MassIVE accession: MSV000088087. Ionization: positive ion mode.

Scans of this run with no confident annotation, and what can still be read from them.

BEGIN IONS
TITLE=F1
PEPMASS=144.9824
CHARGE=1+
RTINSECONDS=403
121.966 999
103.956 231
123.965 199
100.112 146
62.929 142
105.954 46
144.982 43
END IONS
Reads as inorganic or metal-containing ion.

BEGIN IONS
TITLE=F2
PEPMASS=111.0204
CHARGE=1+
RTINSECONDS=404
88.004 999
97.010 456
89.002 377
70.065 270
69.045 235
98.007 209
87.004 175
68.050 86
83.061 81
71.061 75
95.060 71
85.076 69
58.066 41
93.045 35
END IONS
No confident formula. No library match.

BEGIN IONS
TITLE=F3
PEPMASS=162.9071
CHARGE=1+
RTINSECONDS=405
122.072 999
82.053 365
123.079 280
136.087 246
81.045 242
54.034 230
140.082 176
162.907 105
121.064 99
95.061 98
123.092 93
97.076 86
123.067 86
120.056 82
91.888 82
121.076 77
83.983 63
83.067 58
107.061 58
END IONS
No confident formula. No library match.

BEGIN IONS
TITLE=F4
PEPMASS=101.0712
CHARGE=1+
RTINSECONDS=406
59.061 999 C2H7N2+ (loss of C2H2O)
60.045 133 C2H6NO+ (loss of C2H3N)
101.071 69 C4H9N2O+ precursor
END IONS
Ion C4H9N2O+, likely [M+H]+ of C4H8N2O; structure open.
Ranked candidates for C4H8N2O [M+H]+: N-(1-aminoethenyl)acetamide, C=C(N)NC(C)=O, p=0.19; N-(methyliminomethyl)acetamide, CN=CNC(C)=O, p=0.07; other, p=0.74

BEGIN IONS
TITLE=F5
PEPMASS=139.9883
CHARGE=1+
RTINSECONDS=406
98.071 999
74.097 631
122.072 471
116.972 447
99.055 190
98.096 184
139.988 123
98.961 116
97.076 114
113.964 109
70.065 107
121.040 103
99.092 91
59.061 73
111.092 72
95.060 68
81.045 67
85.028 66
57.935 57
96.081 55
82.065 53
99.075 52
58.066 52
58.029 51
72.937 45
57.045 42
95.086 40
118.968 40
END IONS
No confident formula. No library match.

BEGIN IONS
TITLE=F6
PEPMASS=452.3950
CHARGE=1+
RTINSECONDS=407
89.060 999
133.086 709
239.149 697 C10H23O6+
177.113 96
149.024 89
91.890 79
97.065 78 C6H9O+
195.123 76 C8H19O5+
385.178 68
240.153 65
59.050 64 C3H7O+
134.090 64
163.133 61 C8H19O3+
71.086 58 C5H11+
85.101 57 C6H13+
113.060 54 C6H9O2+
151.097 52 C6H15O4+
406.066 49
90.063 49
168.961 48
243.199 48
177.998 43
60.888 43
57.070 42 C4H9+
62.982 41
80.090 32
55.909 32
57.030 32
END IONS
[M+NH4]+ of C24H50O6; probably CCCCCCCCCCCCCCOCCOCCOCCOCCOCCO or a near isomer. Likely class: Organooxygen compounds.
Ranked candidates for C24H50O6 [M+NH4]+: CCCCCCCCCCCCCCOCCOCCOCCOCCOCCO, p=0.72; other, p=0.28

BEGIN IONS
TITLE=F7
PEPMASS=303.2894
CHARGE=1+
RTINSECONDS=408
57.070 999 C4H9+
71.086 827 C5H11+
85.101 587 C6H13+
90.977 369
59.050 213 C3H7O+
162.907 97
58.074 59
184.889 57
169.086 54
89.060 48
69.070 43 C5H9+
127.076 42
99.117 41 C7H15+
72.089 41
113.133 35
101.060 35
123.081 35
111.117 35
113.060 34
END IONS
[M+H]+ of C18H38O3; a weak lead is 1-(1-dodecoxypropan-2-yloxy)propan-2-ol, CCCCCCCCCCCCOCC(C)OCC(C)O or something close to it.
Ranked candidates for C18H38O3 [M+H]+: 1-(1-dodecoxypropan-2-yloxy)propan-2-ol, CCCCCCCCCCCCOCC(C)OCC(C)O, p=0.52; 2-(2-dodecoxypropoxy)propan-1-ol, CCCCCCCCCCCCOC(C)COC(C)CO, p=0.08; 2-(2-tetradecoxyethoxy)ethanol, CCCCCCCCCCCCCCOCCOCCO, p=0.03; other, p=0.37

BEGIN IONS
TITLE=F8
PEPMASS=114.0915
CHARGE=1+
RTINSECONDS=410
114.092 999 C6H12NO+ precursor
73.076 323
83.061 239
72.081 216 C4H10N+ (loss of C2H2O)
70.065 179 C4H8N+ (loss of C2H4O)
96.081 155 C6H10N+ (loss of H2O)
56.050 113 C3H6N+ (loss of C3H6O)
97.076 101
95.060 62
79.054 52 C6H7+ (loss of H2O + NH3)
59.037 50
97.065 47 C6H9O+ (loss of NH3)
69.070 44 C5H9+ (loss of CH3NO)
69.045 38
55.055 37 C4H7+ (loss of C2H5NO)
74.060 36 C3H8NO+ (loss of C3H4)
68.050 35 C4H6N+ (loss of C2H6O)
54.034 32 C3H4N+ (loss of C3H8O)
59.061 31
58.066 30 C3H8N+ (loss of C3H4O)
60.045 29 C2H6NO+ (loss of C4H6)
98.060 23 C5H8NO+ (loss of CH4)
84.064 23
71.061 21
74.097 21
97.084 19
86.060 18 C4H8NO+ (loss of C2H4)
98.096 16
END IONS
Ion C6H12NO+, likely [M+H]+ of C6H11NO; structure open.

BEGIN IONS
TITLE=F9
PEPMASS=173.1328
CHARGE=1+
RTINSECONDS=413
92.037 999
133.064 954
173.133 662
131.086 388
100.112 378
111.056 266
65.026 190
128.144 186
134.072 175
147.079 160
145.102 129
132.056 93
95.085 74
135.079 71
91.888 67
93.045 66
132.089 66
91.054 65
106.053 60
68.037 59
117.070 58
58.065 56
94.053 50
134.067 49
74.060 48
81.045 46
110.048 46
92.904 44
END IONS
Tentative composition C13H17+. This ion alone may not settle the call. Some main peaks are unassigned, so the spectrum may be mixed.

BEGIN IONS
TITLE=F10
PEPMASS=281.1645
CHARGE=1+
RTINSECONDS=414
281.165 999 C18H21N2O+ precursor
225.102 446 C14H13N2O+ (loss of C4H8)
239.118 388 C15H15N2O+ (loss of C3H6)
90.977 268
83.086 261 C6H11+
69.070 227 C5H9+
95.086 206 C7H11+
97.101 187 C7H13+
238.111 184 C15H14N2O+•
57.070 163 C4H9+
81.070 154 C6H9+
240.269 147
67.055 112 C5H7+
71.086 112 C5H11+
111.117 109 C8H15+
55.055 98 C4H7+
223.095 98
123.081 95 C8H11O+
188.108 88 C12H14NO+ (loss of C6H7N)
146.061 83 C9H8NO+
184.889 82
166.986 79
64.978 77
109.102 73 C8H13+
226.105 72
135.969 68
60.045 68 C2H6NO+
135.118 67 C10H15+
END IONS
Tentative composition C18H21N2O+. A better scan would help confirm this.

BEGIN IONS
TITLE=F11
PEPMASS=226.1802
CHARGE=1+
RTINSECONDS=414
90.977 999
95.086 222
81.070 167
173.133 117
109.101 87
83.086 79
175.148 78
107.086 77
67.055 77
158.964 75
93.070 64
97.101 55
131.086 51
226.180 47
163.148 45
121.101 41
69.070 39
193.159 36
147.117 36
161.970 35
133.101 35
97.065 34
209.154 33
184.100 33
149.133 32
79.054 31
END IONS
Tentative composition C13H24NO2+. Some main peaks are unassigned, so the spectrum may be mixed.

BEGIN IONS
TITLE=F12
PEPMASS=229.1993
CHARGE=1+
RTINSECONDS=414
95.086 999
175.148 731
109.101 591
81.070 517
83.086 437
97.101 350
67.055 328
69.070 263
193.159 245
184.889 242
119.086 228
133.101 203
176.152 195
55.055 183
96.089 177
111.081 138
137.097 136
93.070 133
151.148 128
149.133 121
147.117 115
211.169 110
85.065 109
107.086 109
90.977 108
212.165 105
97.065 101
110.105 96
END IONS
Ion C13H26NO2+, likely [M+H]+ of C13H25NO2; structure open. What was isolated is the M+1 isotope of that ion.

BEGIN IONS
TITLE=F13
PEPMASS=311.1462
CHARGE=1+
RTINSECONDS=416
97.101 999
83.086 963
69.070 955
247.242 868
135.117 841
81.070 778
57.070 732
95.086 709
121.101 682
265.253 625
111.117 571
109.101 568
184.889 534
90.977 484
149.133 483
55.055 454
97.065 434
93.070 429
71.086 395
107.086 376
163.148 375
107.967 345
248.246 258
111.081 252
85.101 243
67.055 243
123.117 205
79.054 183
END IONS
Fragments with one fitting formula: 149.133 C11H17+, 135.117 C10H15+, 123.117 C9H15+, 121.101 C9H13+, 111.117 C8H15+, 111.081 C7H11O+, 109.101 C8H13+, 107.086 C8H11+, 97.101 C7H13+, 97.065 C6H9O+, 95.086 C7H11+, 93.070 C7H9+, 85.101 C6H13+, 83.086 C6H11+, 81.070 C6H9+, 79.054 C6H7+, 71.086 C5H11+, 69.070 C5H9+, 67.055 C5H7+, 57.070 C4H9+, 55.055 C4H7+. No confident formula. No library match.

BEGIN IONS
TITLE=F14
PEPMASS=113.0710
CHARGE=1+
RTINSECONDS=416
83.061 999 C4H7N2+ (loss of CH2O)
70.065 554 C4H8N+ (loss of HNCO)
113.071 510 C5H9N2O+ precursor
96.081 349
95.060 327 C5H7N2+ (loss of H2O)
71.061 189 C3H7N2+ (loss of C2H2O)
72.081 159
85.076 154 C4H9N2+ (loss of CO)
54.034 153 C3H4N+ (loss of C2H5NO)
97.076 136
69.045 122 C3H5N2+ (loss of C2H4O)
89.002 104
58.066 104 C3H8N+ (loss of C2HNO)
68.050 99 C4H6N+ (loss of CH3NO)
56.050 92 C3H6N+ (loss of C2H3NO)
73.076 86
79.054 65
69.070 65
59.061 59 C2H7N2+ (loss of C3H2O)
98.007 59
72.045 53 C3H6NO+ (loss of C2H3N)
90.001 52
84.064 48
71.069 48
60.045 44 C2H6NO+ (loss of C3H3N)
55.055 40
96.044 32
86.060 30
END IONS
Ion C5H9N2O+, likely [M+H]+ of C5H8N2O; structure open.

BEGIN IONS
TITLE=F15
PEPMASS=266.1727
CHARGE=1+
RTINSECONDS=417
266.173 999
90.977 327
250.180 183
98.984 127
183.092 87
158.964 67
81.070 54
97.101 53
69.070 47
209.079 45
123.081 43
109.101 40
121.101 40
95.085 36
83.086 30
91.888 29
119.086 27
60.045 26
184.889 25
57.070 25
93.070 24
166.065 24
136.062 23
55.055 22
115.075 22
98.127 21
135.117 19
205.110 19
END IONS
Ion formula C13H25NNaO3+; adduct and structure open. This ion alone may not settle the call.
